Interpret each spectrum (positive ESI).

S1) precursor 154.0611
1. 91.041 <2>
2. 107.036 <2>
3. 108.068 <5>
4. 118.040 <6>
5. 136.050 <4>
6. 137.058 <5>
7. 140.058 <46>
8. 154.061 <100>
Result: Ion formula C6H8N3O2+; adduct and structure open. Eluted at 25.6 min.

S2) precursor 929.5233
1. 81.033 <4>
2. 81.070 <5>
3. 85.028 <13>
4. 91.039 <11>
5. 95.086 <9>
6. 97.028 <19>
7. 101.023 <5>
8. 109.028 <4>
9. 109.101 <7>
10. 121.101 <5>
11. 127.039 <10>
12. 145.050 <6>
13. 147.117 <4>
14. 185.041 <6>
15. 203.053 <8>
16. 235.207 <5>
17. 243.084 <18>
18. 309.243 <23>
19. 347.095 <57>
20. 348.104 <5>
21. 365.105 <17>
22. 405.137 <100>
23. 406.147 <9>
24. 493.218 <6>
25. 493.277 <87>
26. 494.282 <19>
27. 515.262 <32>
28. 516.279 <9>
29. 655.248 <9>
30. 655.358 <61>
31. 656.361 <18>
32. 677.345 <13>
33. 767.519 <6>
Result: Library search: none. Formula: undetermined. Low-mass fragments fit 145.050 C6H9O4+, 127.039 C6H7O3+, 121.101 C9H13+, 109.101 C8H13+, 101.023 C4H5O3+, 97.028 C5H5O2+, 95.086 C7H11+, 91.039 C3H7O3+, 85.028 C4H5O2+, 81.070 C6H9+. Eluted at 21.2 min.

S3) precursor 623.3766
1. 95.086 <6> "C7H11+"
2. 97.065 <7> "C6H9O+"
3. 111.042 <8> "C4H8NaO2+"
4. 115.086 <20>
5. 143.144 <8> "C9H19O+"
6. 145.037 <8>
7. 155.031 <20> "C5H8NaO4+"
8. 155.068 <15> "C6H12NaO3+"
9. 155.140 <7>
10. 183.063 <14> "C7H12NaO4+"
11. 183.099 <13> "C8H16NaO3+"
12. 199.058 <30> "C7H12NaO5+"
13. 199.094 <19> "C8H16NaO4+"
14. 209.807 <8>
15. 216.060 <8>
16. 227.090 <12> "C9H16NaO5+"
17. 230.759 <7>
18. 243.084 <15> "C9H16NaO6+"
19. 259.204 <7> "C16H28NaO+"
20. 260.086 <11>
21. 271.115 <19> "C11H20NaO6+"
22. 271.152 <10> "C12H24NaO5+"
23. 287.147 <12> "C12H24NaO6+"
24. 287.878 <7>
25. 315.179 <8> "C16H27O6+"
26. 331.135 <11>
27. 359.173 <29>
28. 364.654 <7>
29. 375.167 <12>
30. 397.064 <9>
31. 470.323 <13> "C26H46O7+•"
32. 478.379 <8>
33. 484.870 <7>
34. 497.244 <17>
35. 537.268 <100> "C26H42NaO10+"
36. 538.286 <19>
Result: [M+Na]+ of C32H56O10; a weak lead is CCCCCCCCCc1ccc(OCCOCCOCCOCCOCCOCCOCCOCC(=O)OC)cc1 or something close to it. Another ion of the same compound would help confirm this. Eluted at 20.2 min.

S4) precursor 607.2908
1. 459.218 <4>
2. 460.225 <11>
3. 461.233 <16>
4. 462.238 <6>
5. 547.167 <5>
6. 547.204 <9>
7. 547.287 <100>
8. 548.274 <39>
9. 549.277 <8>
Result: Likely formula C36H38N4O5 ([M+H]+, ion C36H39N4O5+). Eluted at 21.9 min.

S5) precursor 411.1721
1. 327.079 <100> "C18H16O4P+"
2. 328.082 <12>
3. 369.126 <12> "C21H22O4P+"
Result: Likely formula C24H27O4P ([M+H]+, ion C24H28O4P+). Class: Organic phosphoric acids and derivatives. Eluted at 20.7 min.
Possible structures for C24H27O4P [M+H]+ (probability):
  Bis(2-isopropylphenyl) phenyl phosphate, CC(C)c1ccccc1OP(=O)(Oc1ccccc1)Oc1ccccc1C(C)C (18%)
  not listed (82%)

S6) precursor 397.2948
1. 57.070 <10> "C4H9+"
2. 71.085 <35> "C5H11+"
3. 85.101 <26> "C6H13+"
4. 89.060 <46>
5. 93.070 <9> "C7H9+"
6. 121.065 <100> "C8H9O+"
7. 122.068 <8>
8. 133.086 <16>
9. 139.075 <4> "C8H11O2+"
10. 147.081 <9> "C10H11O+"
11. 149.096 <4> "C10H13O+"
12. 165.091 <30> "C10H13O2+"
13. 247.206 <15> "C17H27O+"
Result: [M+H]+ of C23H40O5; a weak lead is nonoxynol 4, CCCCCCCCCc1ccc(OCCOCCOCCOCCO)cc1 or something close to it. Eluted at 19.5 min.
Possible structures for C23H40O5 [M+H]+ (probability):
  CCCCCCC(C)(C)c1ccc(OCCOCCOCCOCCO)cc1 (17%)
  nonoxynol 4, CCCCCCCCCc1ccc(OCCOCCOCCOCCO)cc1 (15%)
  not listed (68%)

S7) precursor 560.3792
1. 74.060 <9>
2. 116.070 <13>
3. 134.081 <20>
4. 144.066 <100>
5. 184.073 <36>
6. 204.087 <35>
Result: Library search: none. Formula: undetermined. Low-mass fragments fit 144.066 C6H10NO3+, 134.081 C5H12NO3+, 116.070 C5H10NO2+, 74.060 C3H8NO+. Eluted at 18.1 min.

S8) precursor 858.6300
1. 99.044 <7> "C5H7O2+"
2. 127.039 <6> "C6H7O3+"
3. 236.238 <8> "C16H30N+"
4. 252.268 <16> "C17H34N+"
5. 264.269 <100> "C18H34N+"
6. 282.279 <11> "C18H36NO+"
Result: Likely the lipid Hex2Cer 35:1;O2 (C47H89NO13, [M+H-H2O]+). Eluted at 22.6 min.

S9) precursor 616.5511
1. 60.044 <20> "C2H6NO+"
2. 81.070 <11> "C6H9+"
3. 83.086 <5> "C6H11+"
4. 95.086 <12> "C7H11+"
5. 96.966 <4>
6. 109.102 <8> "C8H13+"
7. 119.877 <4>
8. 123.116 <4> "C9H15+"
9. 172.880 <5>
10. 187.062 <4>
11. 252.270 <20>
12. 264.269 <51> "C18H34N+"
13. 265.253 <26> "C18H33O+"
14. 270.281 <10>
15. 282.279 <100> "C18H36NO+"
16. 300.290 <25> "C18H38NO2+"
17. 399.409 <6>
18. 440.030 <4>
19. 493.368 <5>
20. 562.198 <4>
21. 595.191 <4>
Result: Tentatively the lipid Cer 36:0;O5 (C36H73NO6, [M+H]+). Eluted at 23.7 min.

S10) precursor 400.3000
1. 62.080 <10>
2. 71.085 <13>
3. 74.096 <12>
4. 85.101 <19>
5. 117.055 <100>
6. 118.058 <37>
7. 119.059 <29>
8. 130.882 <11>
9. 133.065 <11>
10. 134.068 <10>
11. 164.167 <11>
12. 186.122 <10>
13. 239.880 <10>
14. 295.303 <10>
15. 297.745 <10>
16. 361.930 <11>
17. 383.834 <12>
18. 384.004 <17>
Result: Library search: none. Formula: undetermined. Low-mass fragments fit 117.055 C5H9O3+, 85.101 C6H13+, 74.096 C4H12N+, 71.085 C5H11+. Eluted at 20.5 min.

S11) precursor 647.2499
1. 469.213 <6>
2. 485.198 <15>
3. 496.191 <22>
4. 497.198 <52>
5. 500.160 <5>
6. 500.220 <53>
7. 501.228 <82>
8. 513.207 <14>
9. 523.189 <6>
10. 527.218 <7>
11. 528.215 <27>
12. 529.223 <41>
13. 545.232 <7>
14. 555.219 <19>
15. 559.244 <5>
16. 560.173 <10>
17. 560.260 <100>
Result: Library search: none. Tentative formulas, best first: C32H38F3N4O5S+ (score 0.12, explains 98%). Precursor loses C6H10O5 to 485.198. Eluted at 22.0 min.

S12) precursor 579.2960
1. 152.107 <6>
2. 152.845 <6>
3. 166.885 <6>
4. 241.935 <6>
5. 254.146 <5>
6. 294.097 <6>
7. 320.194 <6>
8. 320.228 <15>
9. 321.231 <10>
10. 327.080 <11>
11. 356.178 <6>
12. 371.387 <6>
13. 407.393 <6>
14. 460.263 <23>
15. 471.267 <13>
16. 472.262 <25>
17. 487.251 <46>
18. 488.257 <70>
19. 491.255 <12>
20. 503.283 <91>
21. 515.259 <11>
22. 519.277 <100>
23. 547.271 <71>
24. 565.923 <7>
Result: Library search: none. Formula: undetermined. Precursor loses CH4O to 547.271. Low-mass fragments fit 152.107 C9H14NO+. Eluted at 21.9 min.

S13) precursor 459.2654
1. 291.078 <59> "C15H16O4P+"
2. 347.140 <100> "C19H24O4P+"
3. 403.203 <61> "C23H32O4P+"
Result: Tentative composition C27H40O4P+. Eluted at 21.4 min.

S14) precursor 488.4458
1. 55.054 <6> "C4H7+"
2. 57.069 <4> "C4H9+"
3. 67.054 <17> "C5H7+"
4. 69.070 <24> "C5H9+"
5. 71.085 <7> "C5H11+"
6. 79.054 <26> "C6H7+"
7. 81.070 <37> "C6H9+"
8. 83.049 <5> "C5H7O+"
9. 83.085 <27> "C6H11+"
10. 85.101 <6> "C6H13+"
11. 91.054 <15> "C7H7+"
12. 93.070 <12> "C7H9+"
13. 94.065 <5> "C6H8N+"
14. 95.085 <40> "C7H11+"
15. 96.080 <14> "C6H10N+"
16. 97.064 <7> "C6H9O+"
17. 97.101 <25> "C7H13+"
18. 105.070 <13> "C8H9+"
19. 107.085 <9> "C8H11+"
20. 109.101 <20> "C8H13+"
21. 111.116 <8> "C8H15+"
22. 119.085 <22> "C9H11+"
23. 121.101 <10> "C9H13+"
24. 123.116 <6> "C9H15+"
25. 130.050 <56>
26. 133.101 <14> "C10H13+"
27. 135.116 <5> "C10H15+"
28. 147.117 <7> "C11H15+"
29. 245.226 <9> "C18H29+"
30. 250.216 <91> "C16H28NO+"
31. 251.220 <5>
32. 262.253 <51> "C18H32N+"
33. 302.248 <5> "C20H32NO+"
34. 304.264 <19> "C20H34NO+"
35. 470.435 <100> "C32H56NO+"
36. 471.438 <10>
Result: Likely the lipid Cer 32:3;O2 (C32H59NO3, [M+H-H2O]+). Eluted at 21.2 min.

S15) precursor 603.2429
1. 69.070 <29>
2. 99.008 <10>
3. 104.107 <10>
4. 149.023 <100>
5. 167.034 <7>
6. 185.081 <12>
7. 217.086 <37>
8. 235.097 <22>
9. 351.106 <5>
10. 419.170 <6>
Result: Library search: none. Formula: undetermined. Low-mass fragments fit 104.107 C5H14NO+, 99.008 C4H3O3+, 69.070 C5H9+. Eluted at 18.1 min.

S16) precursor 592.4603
1. 81.070 <6> "C6H9+"
2. 95.085 <11> "C7H11+"
3. 105.996 <6> "C2H4NO2S+"
4. 109.101 <10> "C8H13+"
5. 124.006 <54> "C2H6NO3S+"
6. 252.269 <16> "C17H34N+"
7. 320.226 <10> "C16H34NO3S+"
8. 334.241 <100> "C17H36NO3S+"
Result: [M+H]+ of C32H65NO6S; a weak lead is CC(C)CCCCCCCCCCCC(O)C(CS(=O)(=O)O)NC(=O)C(O)CCCCCCCCCCC(C)C or something close to it. Class: Fatty Acyls. Eluted at 22.1 min.
Possible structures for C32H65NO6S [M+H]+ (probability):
  CC(C)CCCCCCCCCCCC(O)C(CS(=O)(=O)O)NC(=O)C(O)CCCCCCCCCCC(C)C (35%)
  CCCCCCCCCCCCCCC(O)C(CS(=O)(=O)O)NC(=O)C(O)CCCCCCCCCCCCC (12%)
  not listed (53%)

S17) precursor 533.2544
1. 75.968 <4>
2. 109.864 <4>
3. 219.758 <4>
4. 270.888 <4>
5. 298.744 <5>
6. 300.331 <4>
7. 335.252 <4>
8. 350.425 <4>
9. 412.081 <5>
10. 443.820 <4>
11. 460.235 <8>
12. 461.239 <10>
13. 461.280 <12>
14. 477.230 <19> "C32H31NO3+•"
15. 489.274 <4>
16. 501.238 <5>
17. 504.260 <4>
18. 505.261 <54> "C32H33N4O2+"
19. 517.361 <6>
20. 533.255 <100> "C33H33N4O3+ precursor"
Result: Likely formula C33H32N4O3 ([M+H]+, ion C33H33N4O3+). Class: Tetrapyrroles and derivatives. This scan alone may not settle the call. Eluted at 21.9 min.

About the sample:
Source given for the study: environmental samples
Acquired on: Q Exactive
Preparation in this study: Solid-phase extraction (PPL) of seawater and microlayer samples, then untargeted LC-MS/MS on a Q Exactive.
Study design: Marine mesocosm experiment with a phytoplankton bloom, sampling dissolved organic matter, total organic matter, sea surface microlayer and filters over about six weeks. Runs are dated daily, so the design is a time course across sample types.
Material: total organic matter
Extract: solid-phase extraction (PPL)
Setting: seaspray mesocosm
Project: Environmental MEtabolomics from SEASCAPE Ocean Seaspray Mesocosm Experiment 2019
Tags: Environmental Metabolomics, Seaspray Aerosol, DOM, Dissolved Organic Matter, Exometabolome
